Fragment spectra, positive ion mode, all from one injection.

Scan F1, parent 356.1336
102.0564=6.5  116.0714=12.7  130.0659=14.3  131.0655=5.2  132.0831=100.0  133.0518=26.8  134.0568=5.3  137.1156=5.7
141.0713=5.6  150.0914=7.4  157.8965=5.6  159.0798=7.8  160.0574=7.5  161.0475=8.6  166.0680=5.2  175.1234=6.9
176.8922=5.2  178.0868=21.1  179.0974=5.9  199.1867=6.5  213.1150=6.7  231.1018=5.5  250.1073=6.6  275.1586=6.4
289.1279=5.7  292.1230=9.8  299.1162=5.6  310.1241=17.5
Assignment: By mass alone: 141.0713 C11H9+, 130.0659 C9H8N+, 116.0714 C5H10NO2+, 102.0564 C4H8NO2+. RT 68 s.

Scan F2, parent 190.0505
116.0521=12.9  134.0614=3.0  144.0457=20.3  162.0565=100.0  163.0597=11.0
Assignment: [M+H]+ of C10H7NO3, probably Kynurenic acid, O=C(O)c1cc(=O)c2ccccc2[nH]1. Likely class: Quinolines and derivatives. RT 74 s.
Peaks: 144.0457 = C9H6NO+ loss of CH2O2 | 162.0565 = C9H8NO2+ loss of CO
Structure candidates for C10H7NO3 [M+H]+, most likely first: Kynurenic acid, O=C(O)c1cc(=O)c2ccccc2[nH]1 (0.80) | 8-hydroxy-2-quinolinecarboxylic acid, O=C(O)c1ccc2cccc(O)c2n1 (0.05) | other (0.15)

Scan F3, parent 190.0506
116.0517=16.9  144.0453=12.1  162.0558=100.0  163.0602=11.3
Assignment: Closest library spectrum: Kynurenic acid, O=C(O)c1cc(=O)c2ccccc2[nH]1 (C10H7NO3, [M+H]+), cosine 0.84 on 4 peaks; too weak to name it. Tentative formulas, best first: C10H8NO3+, score 0.52. If right, neutral C10H7NO3, [M+H]+. Assuming C10H8NO3+: peaks explained: 162.0558 C9H8NO2+, 144.0453 C9H6NO+. Losses from the precursor: CO to 162.0558, CH2O2 to 144.0453, C2H2O3 to 116.0517. RT 77 s.

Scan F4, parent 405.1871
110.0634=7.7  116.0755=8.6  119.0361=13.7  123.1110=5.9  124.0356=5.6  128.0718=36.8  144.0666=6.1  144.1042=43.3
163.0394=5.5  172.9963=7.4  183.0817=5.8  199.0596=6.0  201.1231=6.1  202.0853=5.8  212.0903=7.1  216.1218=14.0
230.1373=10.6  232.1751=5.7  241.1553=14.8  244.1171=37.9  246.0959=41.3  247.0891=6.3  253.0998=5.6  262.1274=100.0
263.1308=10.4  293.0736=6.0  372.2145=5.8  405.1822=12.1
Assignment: By mass alone: 144.0666 C6H10NO3+, 128.0718 C6H10NO2+. RT 89 s.

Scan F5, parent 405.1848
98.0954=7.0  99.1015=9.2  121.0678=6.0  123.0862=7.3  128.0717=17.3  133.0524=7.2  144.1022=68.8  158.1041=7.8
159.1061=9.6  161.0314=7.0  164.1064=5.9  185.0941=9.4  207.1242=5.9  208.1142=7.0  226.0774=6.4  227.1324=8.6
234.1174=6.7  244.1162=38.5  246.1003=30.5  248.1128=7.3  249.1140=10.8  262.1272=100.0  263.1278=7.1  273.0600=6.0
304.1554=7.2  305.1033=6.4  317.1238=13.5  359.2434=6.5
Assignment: Tentative formulas, best first: C21H29N2O4S+, score 0.09. By mass alone: 128.0717 C6H10NO2+. RT 91 s.

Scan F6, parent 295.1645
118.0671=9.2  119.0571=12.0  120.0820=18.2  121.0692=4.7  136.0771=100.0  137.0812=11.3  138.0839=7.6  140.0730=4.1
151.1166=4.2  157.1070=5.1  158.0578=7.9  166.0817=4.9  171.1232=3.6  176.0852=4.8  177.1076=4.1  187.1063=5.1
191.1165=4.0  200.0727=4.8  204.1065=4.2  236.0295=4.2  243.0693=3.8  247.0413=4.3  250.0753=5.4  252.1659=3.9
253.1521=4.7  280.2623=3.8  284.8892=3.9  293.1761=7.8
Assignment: [M+H]+ of C15H22N2O4; a weak lead is H-Tyr-Ile-OH, CCC(C)C(NC(=O)C(N)Cc1ccc(O)cc1)C(=O)O or something close to it. Likely class: Carboxylic acids and derivatives. RT 97 s.
Peaks: 120.0820 = C8H10N+ | 136.0771 = C8H10NO+ | 200.0727 = C12H10NO2+ loss of C3H13NO2

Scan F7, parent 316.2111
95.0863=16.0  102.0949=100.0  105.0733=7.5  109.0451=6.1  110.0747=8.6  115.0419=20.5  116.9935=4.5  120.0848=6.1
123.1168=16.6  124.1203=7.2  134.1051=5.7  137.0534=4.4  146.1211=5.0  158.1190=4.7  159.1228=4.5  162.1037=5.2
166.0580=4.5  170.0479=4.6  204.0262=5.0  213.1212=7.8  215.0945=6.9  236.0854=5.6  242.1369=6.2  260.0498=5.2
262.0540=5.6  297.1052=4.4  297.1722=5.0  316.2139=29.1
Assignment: By mass alone: 123.1168 C9H15+, 95.0863 C7H11+. RT 136 s.

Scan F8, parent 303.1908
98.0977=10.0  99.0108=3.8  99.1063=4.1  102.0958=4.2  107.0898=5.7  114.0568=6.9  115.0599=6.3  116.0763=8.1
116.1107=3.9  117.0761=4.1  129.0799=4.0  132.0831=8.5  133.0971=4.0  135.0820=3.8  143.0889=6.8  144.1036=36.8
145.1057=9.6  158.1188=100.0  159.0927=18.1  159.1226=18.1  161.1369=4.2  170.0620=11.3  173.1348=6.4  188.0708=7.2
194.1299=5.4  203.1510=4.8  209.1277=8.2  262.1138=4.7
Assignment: Ion C14H27N2O5+, likely [M+H]+ of C14H26N2O5; structure open. A better scan would help confirm this. RT 154 s.
Peaks: 98.0977 = C6H12N+ | 133.0971 = C5H13N2O2+ | 144.1036 = C7H14NO2+ | 158.1188 = C8H16NO2+ | 159.0927 = C10H11N2+

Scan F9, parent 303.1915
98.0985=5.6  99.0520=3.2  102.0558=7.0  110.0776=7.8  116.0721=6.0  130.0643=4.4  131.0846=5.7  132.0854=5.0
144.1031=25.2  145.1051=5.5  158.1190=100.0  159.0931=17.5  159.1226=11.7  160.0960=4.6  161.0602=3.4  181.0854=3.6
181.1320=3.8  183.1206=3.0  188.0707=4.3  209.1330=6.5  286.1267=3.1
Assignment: Ion C14H27N2O5+, likely [M+H]+ of C14H26N2O5; structure open. Likely class: Carboxylic acids and derivatives. RT 155 s.
Peaks: 102.0558 = C4H8NO2+ | 116.0721 = C5H10NO2+ | 144.1031 = C7H14NO2+ | 158.1190 = C8H16NO2+ | 159.0931 = C10H11N2+

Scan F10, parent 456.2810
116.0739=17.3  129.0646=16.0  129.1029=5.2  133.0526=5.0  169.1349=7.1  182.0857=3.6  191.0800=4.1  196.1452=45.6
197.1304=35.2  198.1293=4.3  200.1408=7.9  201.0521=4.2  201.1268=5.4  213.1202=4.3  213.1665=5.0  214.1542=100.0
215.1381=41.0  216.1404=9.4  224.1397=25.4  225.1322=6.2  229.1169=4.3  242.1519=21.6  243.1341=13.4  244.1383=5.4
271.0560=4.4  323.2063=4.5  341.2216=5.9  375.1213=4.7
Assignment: Composition C21H38N5O6+; not identified further. Likely class: Carboxylic acids and derivatives. RT 167 s.
Peaks: 129.1029 = C6H13N2O+ | 169.1349 = C9H17N2O+ | 196.1452 = C10H18N3O+ | 197.1304 = C10H17N2O2+ | 198.1293 = C14H16N+ | 200.1408 = C9H18N3O2+ | 201.0521 = C7H9N2O5+ | 213.1202 = C5H17N4O5+ | 224.1397 = C11H18N3O2+ | 229.1169 = C5H17N4O6+ | 242.1519 = C11H20N3O3+

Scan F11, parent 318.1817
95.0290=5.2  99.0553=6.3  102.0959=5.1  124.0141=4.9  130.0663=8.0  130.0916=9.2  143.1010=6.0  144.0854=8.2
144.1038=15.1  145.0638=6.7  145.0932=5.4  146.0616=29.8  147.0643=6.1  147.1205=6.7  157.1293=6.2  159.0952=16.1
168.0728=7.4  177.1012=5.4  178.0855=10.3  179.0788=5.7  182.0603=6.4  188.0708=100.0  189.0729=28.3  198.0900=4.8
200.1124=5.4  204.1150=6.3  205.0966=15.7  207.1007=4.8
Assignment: Ion C17H24N3O3+, likely [M+H]+ of C17H23N3O3; structure open. A better scan would help confirm this. RT 168 s.
Peaks: 99.0553 = C4H7N2O+ | 124.0141 = C4H2N3O2+ | 130.0663 = C9H8N+ | 146.0616 = C9H8NO+ | 188.0708 = C11H10NO2+ | 204.1150 = C11H14N3O+

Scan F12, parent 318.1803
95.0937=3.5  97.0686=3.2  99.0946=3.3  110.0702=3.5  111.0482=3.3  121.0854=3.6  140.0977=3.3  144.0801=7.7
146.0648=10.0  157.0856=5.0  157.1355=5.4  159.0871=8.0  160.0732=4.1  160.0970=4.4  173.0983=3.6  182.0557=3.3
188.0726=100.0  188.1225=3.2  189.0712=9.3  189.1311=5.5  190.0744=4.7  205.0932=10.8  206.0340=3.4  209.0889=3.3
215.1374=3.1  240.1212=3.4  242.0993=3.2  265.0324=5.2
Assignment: Ion C17H24N3O3+, likely [M+H]+ of C17H23N3O3; structure open. Likely class: Carboxylic acids and derivatives. RT 169 s.
Peaks: 157.1355 = C8H17N2O+ | 160.0732 = C5H10N3O3+ | 160.0970 = C7H14NO3+ | 188.0726 = C11H10NO2+ | 189.0712 = C15H9+

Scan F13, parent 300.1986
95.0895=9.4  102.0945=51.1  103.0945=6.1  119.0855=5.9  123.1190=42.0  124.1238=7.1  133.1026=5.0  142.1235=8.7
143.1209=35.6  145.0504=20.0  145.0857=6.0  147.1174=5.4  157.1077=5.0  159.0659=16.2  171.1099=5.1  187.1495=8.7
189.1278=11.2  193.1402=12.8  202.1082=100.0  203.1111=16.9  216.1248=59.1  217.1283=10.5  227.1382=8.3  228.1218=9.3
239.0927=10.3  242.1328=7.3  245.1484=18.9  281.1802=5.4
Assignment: By mass alone: 133.1026 C10H13+. RT 177 s.

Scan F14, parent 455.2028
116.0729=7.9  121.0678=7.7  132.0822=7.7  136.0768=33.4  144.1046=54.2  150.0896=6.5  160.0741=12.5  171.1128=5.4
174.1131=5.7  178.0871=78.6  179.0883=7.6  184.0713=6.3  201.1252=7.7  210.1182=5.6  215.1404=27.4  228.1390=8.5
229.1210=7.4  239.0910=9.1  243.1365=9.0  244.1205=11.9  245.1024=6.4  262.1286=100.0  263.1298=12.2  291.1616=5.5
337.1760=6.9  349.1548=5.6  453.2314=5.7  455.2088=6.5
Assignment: By mass alone: 136.0768 C8H10NO+, 132.0822 C9H10N+. Often a marker: 136.0768 (tyrosine immonium); isomers are possible. RT 177 s.

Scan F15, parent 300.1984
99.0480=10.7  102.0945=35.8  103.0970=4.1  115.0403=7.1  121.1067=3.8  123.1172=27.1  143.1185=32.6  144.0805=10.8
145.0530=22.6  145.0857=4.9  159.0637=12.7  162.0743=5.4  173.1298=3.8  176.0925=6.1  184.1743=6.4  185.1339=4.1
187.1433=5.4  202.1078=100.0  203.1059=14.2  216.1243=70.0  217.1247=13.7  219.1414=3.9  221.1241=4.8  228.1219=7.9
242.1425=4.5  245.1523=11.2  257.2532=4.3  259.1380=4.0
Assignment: By mass alone: 123.1172 C9H15+. RT 178 s.

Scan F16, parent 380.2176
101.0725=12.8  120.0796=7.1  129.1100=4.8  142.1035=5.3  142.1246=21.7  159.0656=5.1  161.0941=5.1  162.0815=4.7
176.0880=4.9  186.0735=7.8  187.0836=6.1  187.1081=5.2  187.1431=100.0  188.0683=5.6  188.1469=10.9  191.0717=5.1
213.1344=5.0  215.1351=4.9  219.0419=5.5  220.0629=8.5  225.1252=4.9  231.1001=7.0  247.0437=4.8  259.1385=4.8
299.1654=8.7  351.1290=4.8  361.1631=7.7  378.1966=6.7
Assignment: Ion formula probably C19H30N3O5+. A better scan would help confirm this. RT 180 s.

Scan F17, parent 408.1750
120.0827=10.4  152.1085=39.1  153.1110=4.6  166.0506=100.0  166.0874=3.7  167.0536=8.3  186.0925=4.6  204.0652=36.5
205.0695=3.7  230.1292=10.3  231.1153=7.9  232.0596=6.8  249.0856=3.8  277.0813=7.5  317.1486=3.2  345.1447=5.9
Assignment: Ion formula probably C19H26N3O7+. RT 186 s.
Peaks: 152.1085 = C9H14NO+ | 166.0506 = C8H8NO3+ | 186.0925 = C12H12NO+ | 204.0652 = C11H10NO3+ | 230.1292 = C13H16N3O+ | 231.1153 = C13H15N2O2+ | 345.1447 = C18H21N2O5+ loss of CH5NO2

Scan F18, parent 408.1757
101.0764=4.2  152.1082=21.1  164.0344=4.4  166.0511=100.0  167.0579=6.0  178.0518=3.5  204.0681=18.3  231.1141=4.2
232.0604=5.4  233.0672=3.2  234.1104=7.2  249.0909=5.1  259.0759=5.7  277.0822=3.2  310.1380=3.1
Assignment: Ion formula probably C19H26N3O7+. RT 188 s.
Peaks: 152.1082 = C9H14NO+ | 164.0344 = C8H6NO3+ | 166.0511 = C8H8NO3+ | 204.0681 = C14H8N2+• | 231.1141 = C13H15N2O2+ | 232.0604 = C12H10NO4+ | 234.1104 = C8H16N3O5+ | 249.0909 = C17H13O2+ | 259.0759 = C18H11O2+

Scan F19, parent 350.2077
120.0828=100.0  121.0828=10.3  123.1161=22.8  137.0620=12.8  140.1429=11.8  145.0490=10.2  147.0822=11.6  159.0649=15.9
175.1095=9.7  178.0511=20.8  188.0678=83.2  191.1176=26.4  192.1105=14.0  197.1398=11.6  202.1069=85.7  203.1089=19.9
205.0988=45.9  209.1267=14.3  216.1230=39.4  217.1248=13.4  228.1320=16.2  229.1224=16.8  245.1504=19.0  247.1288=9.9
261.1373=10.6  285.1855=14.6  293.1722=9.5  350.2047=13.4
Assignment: Ion C18H28N3O4+, likely [M+H]+ of C18H27N3O4; structure open. A better scan would help confirm this. RT 190 s.
Peaks: 147.0822 = C10H11O+ | 175.1095 = C7H15N2O3+ | 178.0511 = C9H8NO3+ | 188.0678 = C6H10N3O4+ | 191.1176 = C11H15N2O+ | 205.0988 = C11H13N2O2+ | 216.1230 = C10H18NO4+ | 245.1504 = C11H21N2O4+ | 261.1373 = C15H19NO3+• | 285.1855 = C17H23N3O+•
Structure candidates for C18H27N3O4 [M+H]+, most likely first: Ala-Phe-Leu, CC(C)CC(NC(=O)C(Cc1ccccc1)NC(=O)C(C)N)C(=O)O (0.07) | Phe-Ala-Ile, CCC(C)C(NC(=O)C(C)NC(=O)C(N)Cc1ccccc1)C(=O)O (0.03) | Ala-Phe-Ile, CCC(C)C(NC(=O)C(Cc1ccccc1)NC(=O)C(C)N)C(=O)O (0.03) | other (0.87)

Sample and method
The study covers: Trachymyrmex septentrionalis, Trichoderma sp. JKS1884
Instrument: maXis
This injection: time: day 0; extract: dichloromethane:methanol 2:1; treatment: PBS control; material: fungus garden
Project: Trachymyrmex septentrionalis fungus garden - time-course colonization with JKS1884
